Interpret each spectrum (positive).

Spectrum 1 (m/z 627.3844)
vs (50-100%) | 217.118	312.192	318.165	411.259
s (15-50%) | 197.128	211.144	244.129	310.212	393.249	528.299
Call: Unknown. Retention time: 192 s.

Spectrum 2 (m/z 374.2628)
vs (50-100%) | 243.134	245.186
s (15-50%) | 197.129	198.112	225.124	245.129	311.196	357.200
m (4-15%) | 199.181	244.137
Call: Tentative formulas, best first: C18H36N3O5+ (score 0.41, explains 56%). Retention time: 254 s.

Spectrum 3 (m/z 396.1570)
vs (50-100%) | 234.095 [C13H16NOS+]
s (15-50%) | 235.098
m (4-15%) | 164.016 [C8H6NOS+]	236.093 [C9H18NO4S+]	252.103	263.121 [C14H19N2OS+]	291.115 [C15H19N2O2S+]
w (0-4%) | 165.018	200.111	323.146
Call: Ion formula probably C18H26N3O5S+. (p = 0.86). Retention time: 503 s.

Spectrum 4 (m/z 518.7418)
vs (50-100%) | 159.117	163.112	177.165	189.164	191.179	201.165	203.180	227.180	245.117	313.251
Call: Fragments with one fitting formula: 159.117 C12H15+. Retention time: 699 s.

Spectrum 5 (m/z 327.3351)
vs (50-100%) | 310.311 [C20H40NO+]
s (15-50%) | 311.314
m (4-15%) | 239.236 [C16H31O+]	256.266	299.257	327.334 [precursor]
w (0-4%) | 312.317
Call: C20H43N2O+; most likely C20H42N2O as [M+H]+. No structure assigned. Class: Fatty Acyls. (p = 0.99). Retention time: 717 s.
Possible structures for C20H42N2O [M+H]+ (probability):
  0.30 palmitoylputrescine, CCCCCCCCCCCCCCCC(=O)NCCCCN
  0.04 N-(2-aminoethyl)octadecanamide, CCCCCCCCCCCCCCCCCC(=O)NCCN
  0.66 not listed

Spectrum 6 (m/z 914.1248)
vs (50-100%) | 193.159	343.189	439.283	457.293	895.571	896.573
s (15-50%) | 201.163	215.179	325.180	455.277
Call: No annotation. Retention time: 797 s.

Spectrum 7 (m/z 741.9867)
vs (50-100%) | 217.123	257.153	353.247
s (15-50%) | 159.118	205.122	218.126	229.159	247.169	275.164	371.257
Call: Not annotated. Retention time: 936 s.

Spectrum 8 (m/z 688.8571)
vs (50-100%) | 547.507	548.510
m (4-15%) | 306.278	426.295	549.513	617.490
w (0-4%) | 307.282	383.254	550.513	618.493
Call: Likely inorganic or metal-containing ion. (p = 0.80). Retention time: 1000 s.

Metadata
Sample origin: Sorangium cellulosum
Mass spectrometer: maXis 4G
Sample: extract: culture extract; medium: P medium; method: auto-MS2; strain: So ceGT47
Dataset: Sorangium cellulosum So ce38 and So ceGT47, various media, auto-MS2 and SPL-MS2
Accession: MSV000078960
